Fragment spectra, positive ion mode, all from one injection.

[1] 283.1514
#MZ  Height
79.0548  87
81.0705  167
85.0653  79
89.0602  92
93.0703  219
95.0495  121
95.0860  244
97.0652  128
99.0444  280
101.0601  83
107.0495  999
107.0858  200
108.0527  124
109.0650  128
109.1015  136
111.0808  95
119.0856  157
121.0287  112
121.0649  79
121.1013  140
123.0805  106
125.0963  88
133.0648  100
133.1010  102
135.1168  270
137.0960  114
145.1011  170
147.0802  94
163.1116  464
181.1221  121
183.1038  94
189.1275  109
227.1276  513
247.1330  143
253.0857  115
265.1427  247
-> Ion formula probably C13H24NaO5+. The call may need more than this one scan. Eluted at 3.2 min.
Peak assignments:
- m/z 265.1427 C13H22NaO4+ loss of H2O
- m/z 227.1276 C12H19O4+ loss of CH5NaO
- m/z 189.1275 C13H17O+ loss of H7NaO4
- m/z 181.1221 C11H17O2+
- m/z 163.1116 C11H15O+
- m/z 147.0802 C10H11O+
- m/z 145.1011 C11H13+
- m/z 137.0960 C9H13O+
- m/z 135.1168 C10H15+
- m/z 133.1010 C10H13+
- m/z 133.0648 C9H9O+
- m/z 123.0805 C8H11O+
- m/z 121.1013 C9H13+
- m/z 121.0649 C8H9O+
- m/z 121.0287 C7H5O2+
- m/z 119.0856 C9H11+
- m/z 111.0808 C7H11O+
- m/z 109.1015 C8H13+
- m/z 109.0650 C7H9O+
- m/z 107.0858 C8H11+
- m/z 107.0495 C7H7O+
- m/z 101.0601 C5H9O2+
- m/z 99.0444 C5H7O2+
- m/z 97.0652 C6H9O+
- m/z 95.0860 C7H11+
- m/z 95.0495 C6H7O+
- m/z 93.0703 C7H9+
- m/z 89.0602 C4H9O2+
- m/z 85.0653 C5H9O+
- m/z 81.0705 C6H9+
- m/z 79.0548 C6H7+

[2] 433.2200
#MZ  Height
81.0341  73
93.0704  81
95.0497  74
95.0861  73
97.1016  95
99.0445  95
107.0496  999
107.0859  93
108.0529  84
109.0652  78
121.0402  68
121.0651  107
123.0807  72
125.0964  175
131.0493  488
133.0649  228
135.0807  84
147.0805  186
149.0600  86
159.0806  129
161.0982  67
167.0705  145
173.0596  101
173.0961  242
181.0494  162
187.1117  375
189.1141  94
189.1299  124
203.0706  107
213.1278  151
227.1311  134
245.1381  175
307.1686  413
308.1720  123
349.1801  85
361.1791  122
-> C24H33O7+; most likely C24H32O7 as [M+H]+. No structure assigned. Eluted at 3.3 min.
Peak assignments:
- m/z 361.1791 C24H25O3+ loss of H8O4
- m/z 349.1801 C23H25O3+ loss of CH8O4
- m/z 307.1686 C21H23O2+
- m/z 245.1381 C12H21O5+
- m/z 213.1278 C15H17O+
- m/z 203.0706 C12H11O3+
- m/z 187.1117 C13H15O+
- m/z 181.0494 C9H9O4+
- m/z 173.0961 C12H13O+
- m/z 173.0596 C11H9O2+
- m/z 167.0705 C9H11O3+
- m/z 159.0806 C11H11O+
- m/z 149.0600 C9H9O2+
- m/z 147.0805 C10H11O+
- m/z 135.0807 C9H11O+
- m/z 133.0649 C9H9O+
- m/z 131.0493 C9H7O+
- m/z 123.0807 C8H11O+
- m/z 121.0651 C8H9O+
- m/z 109.0652 C7H9O+
- m/z 107.0859 C8H11+
- m/z 107.0496 C7H7O+
- m/z 99.0445 C5H7O2+
- m/z 97.1016 C7H13+
- m/z 95.0861 C7H11+
- m/z 95.0497 C6H7O+
- m/z 93.0704 C7H9+
- m/z 81.0341 C5H5O+

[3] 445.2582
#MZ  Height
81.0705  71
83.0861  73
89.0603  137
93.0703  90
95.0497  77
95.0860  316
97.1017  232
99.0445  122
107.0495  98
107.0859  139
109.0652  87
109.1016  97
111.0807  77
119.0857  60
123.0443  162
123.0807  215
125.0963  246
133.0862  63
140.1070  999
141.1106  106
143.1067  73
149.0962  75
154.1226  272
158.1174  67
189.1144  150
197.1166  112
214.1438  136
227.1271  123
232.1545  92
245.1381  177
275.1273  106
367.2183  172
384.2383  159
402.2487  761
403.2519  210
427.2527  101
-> Small ions: 133.0862 C6H13O3+, 123.0807 C8H11O+, 123.0443 C7H7O2+, 119.0857 C9H11+, 111.0807 C7H11O+, 109.1016 C8H13+, 109.0652 C7H9O+, 107.0859 C8H11+, 107.0495 C7H7O+, 99.0445 C5H7O2+, 97.1017 C7H13+, 95.0860 C7H11+, 95.0497 C6H7O+, 93.0703 C7H9+, 89.0603 C4H9O2+, 83.0861 C6H11+, 81.0705 C6H9+. No confident formula. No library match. Eluted at 3.3 min.

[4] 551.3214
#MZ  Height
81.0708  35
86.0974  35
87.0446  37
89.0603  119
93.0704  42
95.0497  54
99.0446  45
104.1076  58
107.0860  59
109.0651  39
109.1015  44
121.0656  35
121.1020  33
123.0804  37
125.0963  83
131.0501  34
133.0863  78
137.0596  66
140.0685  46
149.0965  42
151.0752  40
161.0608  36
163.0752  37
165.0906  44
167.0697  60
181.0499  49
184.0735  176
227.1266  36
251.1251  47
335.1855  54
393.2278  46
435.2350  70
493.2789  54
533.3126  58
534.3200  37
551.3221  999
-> Losses from the precursor: H2O to 533.3126. Small ions: 149.0965 C10H13O+, 133.0863 C6H13O3+, 121.1020 C9H13+, 121.0656 C8H9O+, 109.1015 C8H13+, 109.0651 C7H9O+, 107.0860 C8H11+, 104.1076 C5H14NO+, 99.0446 C5H7O2+, 95.0497 C6H7O+, 93.0704 C7H9+, 89.0603 C4H9O2+, 87.0446 C4H7O2+, 86.0974 C5H12N+, 81.0708 C6H9+. Possible markers: 133.0863 (polyethylene glycol unit), 104.1076 (choline), 89.0603 (polyethylene glycol unit). No confident formula. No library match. Eluted at 3.6 min.

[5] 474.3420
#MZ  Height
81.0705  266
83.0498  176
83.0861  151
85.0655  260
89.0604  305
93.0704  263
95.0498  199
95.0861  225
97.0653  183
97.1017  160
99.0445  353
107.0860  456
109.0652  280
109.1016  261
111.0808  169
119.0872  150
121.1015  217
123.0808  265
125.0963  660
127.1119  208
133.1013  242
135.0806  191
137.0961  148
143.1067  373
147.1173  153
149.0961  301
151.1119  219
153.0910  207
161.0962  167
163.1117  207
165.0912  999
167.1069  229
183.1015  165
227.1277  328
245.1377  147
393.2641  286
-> Candidate ion formulas, none certain: C25H48NO7+, score 0.81. Assuming C25H48NO7+: fragments: 393.2641 C23H37O5+, 245.1377 C12H21O5+, 227.1277 C12H19O4+, 183.1015 C10H15O3+, 167.1069 C10H15O2+, 165.0912 C10H13O2+, 163.1117 C11H15O+, 161.0962 C11H13O+, 153.0910 C9H13O2+, 151.1119 C10H15O+, 149.0961 C10H13O+, 147.1173 C11H15+, 143.1067 C8H15O2+, 137.0961 C9H13O+, 135.0806 C9H11O+, 133.1013 C10H13+, 127.1119 C8H15O+, 123.0808 C8H11O+, 121.1015 C9H13+, 111.0808 C7H11O+, 109.1016 C8H13+, 109.0652 C7H9O+, 107.0860 C8H11+, 99.0445 C5H7O2+, 97.1017 C7H13+, 97.0653 C6H9O+, 95.0861 C7H11+, 95.0498 C6H7O+, 93.0704 C7H9+, 85.0655 C5H9O+, 83.0861 C6H11+, 83.0498 C5H7O+, 81.0705 C6H9+. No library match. Eluted at 3.7 min.

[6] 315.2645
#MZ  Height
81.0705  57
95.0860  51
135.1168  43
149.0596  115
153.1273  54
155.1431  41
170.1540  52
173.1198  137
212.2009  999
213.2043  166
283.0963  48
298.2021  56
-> [M+H]+ of C17H34N2O3; best candidate, uncertain: 2-[3-(decanoylamino)propyl-dimethylazaniumyl]acetate, CCCCCCCCCC(=O)NCCC[N+](C)(C)CC(=O)[O-]. A better scan would help confirm this. Eluted at 3.8 min.
Peak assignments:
- m/z 212.2009 C13H26NO+
- m/z 173.1198 C12H15N+•
- m/z 170.1540 C10H20NO+
- m/z 155.1431 C10H19O+
- m/z 153.1273 C10H17O+
- m/z 149.0596 C9H9O2+
- m/z 135.1168 C10H15+
- m/z 95.0860 C7H11+
- m/z 81.0705 C6H9+
Possible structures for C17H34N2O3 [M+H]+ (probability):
- 2-[3-(decanoylamino)propyl-dimethylazaniumyl]acetate, CCCCCCCCCC(=O)NCCC[N+](C)(C)CC(=O)[O-], p=60%
- none of these, p=40%

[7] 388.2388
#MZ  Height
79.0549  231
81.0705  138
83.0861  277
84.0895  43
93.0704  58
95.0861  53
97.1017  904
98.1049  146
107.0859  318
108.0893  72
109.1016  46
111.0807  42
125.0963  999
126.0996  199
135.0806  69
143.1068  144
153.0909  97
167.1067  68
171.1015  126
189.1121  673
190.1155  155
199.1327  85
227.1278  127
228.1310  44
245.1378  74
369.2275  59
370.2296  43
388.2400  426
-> Ion formula probably C20H35O7+. What was isolated is the M+1 isotope of that ion. Eluted at 3.8 min.

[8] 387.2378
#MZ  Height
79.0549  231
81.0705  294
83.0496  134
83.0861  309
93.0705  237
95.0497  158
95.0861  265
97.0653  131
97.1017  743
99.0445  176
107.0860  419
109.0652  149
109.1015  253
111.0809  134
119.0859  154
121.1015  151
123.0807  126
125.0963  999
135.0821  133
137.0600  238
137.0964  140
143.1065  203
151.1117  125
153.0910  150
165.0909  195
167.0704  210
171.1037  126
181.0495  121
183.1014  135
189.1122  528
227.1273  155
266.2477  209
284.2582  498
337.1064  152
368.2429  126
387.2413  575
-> Candidate ion formulas, none certain: C20H35O7+, score 0.82. The first would be C20H34O7 as [M+H]+. Assuming C20H35O7+: fragment formulas: 227.1273 C12H19O4+, 189.1122 C9H17O4+, 183.1014 C10H15O3+, 181.0495 C9H9O4+, 167.0704 C9H11O3+, 165.0909 C10H13O2+, 153.0910 C9H13O2+, 151.1117 C10H15O+, 143.1065 C8H15O2+, 137.0964 C9H13O+, 137.0600 C8H9O2+, 123.0807 C8H11O+, 121.1015 C9H13+, 119.0859 C9H11+, 111.0809 C7H11O+, 109.1015 C8H13+, 109.0652 C7H9O+, 107.0860 C8H11+, 99.0445 C5H7O2+, 97.1017 C7H13+, 97.0653 C6H9O+, 95.0861 C7H11+, 95.0497 C6H7O+, 93.0705 C7H9+, 83.0861 C6H11+, 83.0496 C5H7O+, 81.0705 C6H9+, 79.0549 C6H7+. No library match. Eluted at 3.9 min.

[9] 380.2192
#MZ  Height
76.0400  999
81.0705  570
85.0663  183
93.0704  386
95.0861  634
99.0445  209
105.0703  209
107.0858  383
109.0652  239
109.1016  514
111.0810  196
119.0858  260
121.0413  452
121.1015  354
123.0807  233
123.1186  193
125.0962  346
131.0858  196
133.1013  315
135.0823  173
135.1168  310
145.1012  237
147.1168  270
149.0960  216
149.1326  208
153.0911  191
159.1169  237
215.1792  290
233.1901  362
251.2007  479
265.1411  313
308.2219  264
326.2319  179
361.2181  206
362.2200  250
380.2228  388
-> Small ions: 159.1169 C12H15+, 149.1326 C11H17+, 147.1168 C11H15+, 145.1012 C11H13+, 135.1168 C10H15+, 133.1013 C10H13+, 131.0858 C10H11+, 123.0807 C8H11O+, 121.1015 C9H13+, 119.0858 C9H11+, 111.0810 C7H11O+, 109.1016 C8H13+, 109.0652 C7H9O+, 107.0858 C8H11+, 105.0703 C8H9+, 99.0445 C5H7O2+, 95.0861 C7H11+, 93.0704 C7H9+, 81.0705 C6H9+, 76.0400 C2H6NO2+. No confident formula. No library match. Eluted at 3.9 min.

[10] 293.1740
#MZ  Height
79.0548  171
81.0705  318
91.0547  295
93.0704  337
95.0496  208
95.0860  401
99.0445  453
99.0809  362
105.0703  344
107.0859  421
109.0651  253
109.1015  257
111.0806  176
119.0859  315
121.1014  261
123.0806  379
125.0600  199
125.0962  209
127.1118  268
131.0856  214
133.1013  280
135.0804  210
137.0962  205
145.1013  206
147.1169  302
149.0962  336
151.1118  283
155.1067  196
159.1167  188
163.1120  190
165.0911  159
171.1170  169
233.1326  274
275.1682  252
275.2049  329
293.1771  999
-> Composition C17H25O4+; not identified further. A better scan would help confirm this. Eluted at 3.9 min.
Peak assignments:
- m/z 293.1771 C17H25O4+ precursor
- m/z 171.1170 C13H15+
- m/z 165.0911 C10H13O2+
- m/z 163.1120 C11H15O+
- m/z 159.1167 C12H15+
- m/z 155.1067 C9H15O2+
- m/z 151.1118 C10H15O+
- m/z 149.0962 C10H13O+
- m/z 147.1169 C11H15+
- m/z 145.1013 C11H13+
- m/z 137.0962 C9H13O+
- m/z 135.0804 C9H11O+
- m/z 133.1013 C10H13+
- m/z 131.0856 C10H11+
- m/z 127.1118 C8H15O+
- m/z 125.0600 C7H9O2+
- m/z 123.0806 C8H11O+
- m/z 121.1014 C9H13+
- m/z 119.0859 C9H11+
- m/z 111.0806 C7H11O+
- m/z 109.1015 C8H13+
- m/z 109.0651 C7H9O+
- m/z 107.0859 C8H11+
- m/z 105.0703 C8H9+
- m/z 99.0809 C6H11O+
- m/z 99.0445 C5H7O2+
- m/z 95.0860 C7H11+
- m/z 95.0496 C6H7O+
- m/z 93.0704 C7H9+
- m/z 91.0547 C7H7+
- m/z 81.0705 C6H9+
- m/z 79.0548 C6H7+

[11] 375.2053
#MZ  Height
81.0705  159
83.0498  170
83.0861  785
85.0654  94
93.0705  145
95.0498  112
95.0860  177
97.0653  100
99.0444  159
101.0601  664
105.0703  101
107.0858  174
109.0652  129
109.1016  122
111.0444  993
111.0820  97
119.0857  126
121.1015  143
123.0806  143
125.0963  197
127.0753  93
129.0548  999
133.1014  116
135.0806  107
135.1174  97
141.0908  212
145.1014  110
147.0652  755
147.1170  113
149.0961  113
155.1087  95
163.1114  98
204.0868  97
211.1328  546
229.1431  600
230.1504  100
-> Small ions: 147.1170 C11H15+, 145.1014 C11H13+, 135.1174 C10H15+, 133.1014 C10H13+, 121.1015 C9H13+, 119.0857 C9H11+, 111.0444 C6H7O2+, 109.1016 C8H13+, 109.0652 C7H9O+, 107.0858 C8H11+, 105.0703 C8H9+, 101.0601 C5H9O2+, 99.0444 C5H7O2+, 97.0653 C6H9O+, 95.0860 C7H11+, 95.0498 C6H7O+, 93.0705 C7H9+, 85.0654 C5H9O+, 83.0861 C6H11+, 83.0498 C5H7O+, 81.0705 C6H9+. No confident formula. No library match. Eluted at 4.0 min.

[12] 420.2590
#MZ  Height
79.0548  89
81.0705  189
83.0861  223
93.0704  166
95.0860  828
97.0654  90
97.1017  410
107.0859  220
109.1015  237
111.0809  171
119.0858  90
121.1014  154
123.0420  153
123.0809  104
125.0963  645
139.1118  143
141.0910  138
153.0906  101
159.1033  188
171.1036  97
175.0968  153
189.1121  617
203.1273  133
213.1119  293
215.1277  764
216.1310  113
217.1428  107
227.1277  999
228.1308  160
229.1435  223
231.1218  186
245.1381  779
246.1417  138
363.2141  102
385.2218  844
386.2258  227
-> Ion formula probably C20H38NO8+. Eluted at 4.0 min.
Peak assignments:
- m/z 385.2218 C20H33O7+ loss of H2O + NH3
- m/z 245.1381 C12H21O5+
- m/z 229.1435 C12H21O4+
- m/z 227.1277 C12H19O4+
- m/z 215.1277 C11H19O4+
- m/z 213.1119 C11H17O4+
- m/z 203.1273 C10H19O4+
- m/z 189.1121 C9H17O4+
- m/z 175.0968 C8H15O4+
- m/z 153.0906 C9H13O2+
- m/z 141.0910 C8H13O2+
- m/z 139.1118 C9H15O+
- m/z 123.0809 C8H11O+
- m/z 121.1014 C9H13+
- m/z 119.0858 C9H11+
- m/z 111.0809 C7H11O+
- m/z 109.1015 C8H13+
- m/z 107.0859 C8H11+
- m/z 97.1017 C7H13+
- m/z 97.0654 C6H9O+
- m/z 95.0860 C7H11+
- m/z 93.0704 C7H9+
- m/z 83.0861 C6H11+
- m/z 81.0705 C6H9+
- m/z 79.0548 C6H7+

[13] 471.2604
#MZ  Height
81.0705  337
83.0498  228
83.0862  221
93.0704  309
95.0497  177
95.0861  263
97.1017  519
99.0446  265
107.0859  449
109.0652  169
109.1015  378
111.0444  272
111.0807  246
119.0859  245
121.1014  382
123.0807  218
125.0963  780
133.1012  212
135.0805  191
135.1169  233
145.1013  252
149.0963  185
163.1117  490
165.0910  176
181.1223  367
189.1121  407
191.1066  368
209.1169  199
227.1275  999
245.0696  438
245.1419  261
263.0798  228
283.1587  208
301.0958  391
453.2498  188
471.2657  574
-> Losses from the precursor: H2O to 453.2498. Small ions: 145.1013 C11H13+, 135.1169 C10H15+, 133.1012 C10H13+, 123.0807 C8H11O+, 121.1014 C9H13+, 119.0859 C9H11+, 111.0807 C7H11O+, 111.0444 C6H7O2+, 109.1015 C8H13+, 109.0652 C7H9O+, 107.0859 C8H11+, 99.0446 C5H7O2+, 97.1017 C7H13+, 95.0861 C7H11+, 95.0497 C6H7O+, 93.0704 C7H9+, 83.0862 C6H11+, 83.0498 C5H7O+, 81.0705 C6H9+. Candidate ion formulas, none certain: C25H35N4O5+, score 0.35. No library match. Eluted at 4.1 min.

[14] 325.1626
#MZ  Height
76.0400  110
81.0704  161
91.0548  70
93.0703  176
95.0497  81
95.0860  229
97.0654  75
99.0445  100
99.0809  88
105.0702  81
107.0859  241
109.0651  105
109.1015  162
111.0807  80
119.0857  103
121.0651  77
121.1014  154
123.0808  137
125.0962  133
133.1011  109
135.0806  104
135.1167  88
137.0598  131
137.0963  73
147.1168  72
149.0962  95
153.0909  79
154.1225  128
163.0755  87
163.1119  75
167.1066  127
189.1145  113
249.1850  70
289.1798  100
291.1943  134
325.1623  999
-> Ion formula probably C15H26NaO6+. The call may need more than this one scan. Eluted at 4.1 min.
Peak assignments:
- m/z 325.1623 C15H26NaO6+ precursor
- m/z 167.1066 C10H15O2+
- m/z 163.1119 C11H15O+
- m/z 163.0755 C10H11O2+
- m/z 153.0909 C9H13O2+
- m/z 149.0962 C10H13O+
- m/z 147.1168 C11H15+
- m/z 137.0963 C9H13O+
- m/z 137.0598 C8H9O2+
- m/z 135.1167 C10H15+
- m/z 135.0806 C9H11O+
- m/z 133.1011 C10H13+
- m/z 123.0808 C8H11O+
- m/z 121.1014 C9H13+
- m/z 121.0651 C8H9O+
- m/z 119.0857 C9H11+
- m/z 111.0807 C7H11O+
- m/z 109.1015 C8H13+
- m/z 109.0651 C7H9O+
- m/z 107.0859 C8H11+
- m/z 105.0702 C8H9+
- m/z 99.0809 C6H11O+
- m/z 99.0445 C5H7O2+
- m/z 97.0654 C6H9O+
- m/z 95.0860 C7H11+
- m/z 95.0497 C6H7O+
- m/z 93.0703 C7H9+
- m/z 91.0548 C7H7+
- m/z 81.0704 C6H9+

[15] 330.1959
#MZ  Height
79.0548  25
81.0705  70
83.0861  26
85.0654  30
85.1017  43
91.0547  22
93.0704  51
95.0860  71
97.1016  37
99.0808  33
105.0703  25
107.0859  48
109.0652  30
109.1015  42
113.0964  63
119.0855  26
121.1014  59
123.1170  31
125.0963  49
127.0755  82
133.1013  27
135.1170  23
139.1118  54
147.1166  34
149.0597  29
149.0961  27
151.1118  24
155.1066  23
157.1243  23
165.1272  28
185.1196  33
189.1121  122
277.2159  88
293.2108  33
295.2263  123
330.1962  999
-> Small ions: 147.1166 C11H15+, 135.1170 C10H15+, 133.1013 C10H13+, 123.1170 C9H15+, 121.1014 C9H13+, 119.0855 C9H11+, 113.0964 C7H13O+, 109.1015 C8H13+, 109.0652 C7H9O+, 107.0859 C8H11+, 105.0703 C8H9+, 99.0808 C6H11O+, 97.1016 C7H13+, 95.0860 C7H11+, 93.0704 C7H9+, 91.0547 C7H7+, 85.1017 C6H13+, 85.0654 C5H9O+, 83.0861 C6H11+, 81.0705 C6H9+, 79.0548 C6H7+. Possible markers: 91.0547 (benzyl or tropylium). No confident formula. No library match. Eluted at 4.1 min.

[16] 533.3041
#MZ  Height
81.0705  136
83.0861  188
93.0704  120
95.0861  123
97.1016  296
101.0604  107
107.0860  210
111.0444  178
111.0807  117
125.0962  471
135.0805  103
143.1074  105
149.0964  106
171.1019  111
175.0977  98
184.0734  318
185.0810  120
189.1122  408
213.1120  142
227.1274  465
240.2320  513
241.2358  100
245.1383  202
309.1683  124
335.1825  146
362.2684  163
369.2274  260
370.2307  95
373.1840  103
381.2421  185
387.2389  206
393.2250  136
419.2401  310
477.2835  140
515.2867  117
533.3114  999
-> Small ions: 143.1074 C8H15O2+, 111.0807 C7H11O+, 111.0444 C6H7O2+, 107.0860 C8H11+, 101.0604 C5H9O2+, 97.1016 C7H13+, 95.0861 C7H11+, 93.0704 C7H9+, 83.0861 C6H11+, 81.0705 C6H9+. No confident formula. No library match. Eluted at 4.3 min.

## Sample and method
Sample origin: Homo sapiens
Instrument: Q Exactive
Preparation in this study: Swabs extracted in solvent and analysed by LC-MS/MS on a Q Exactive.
Area: left
Material: skin swab
Dataset: MS Group 3 through 3
Tags: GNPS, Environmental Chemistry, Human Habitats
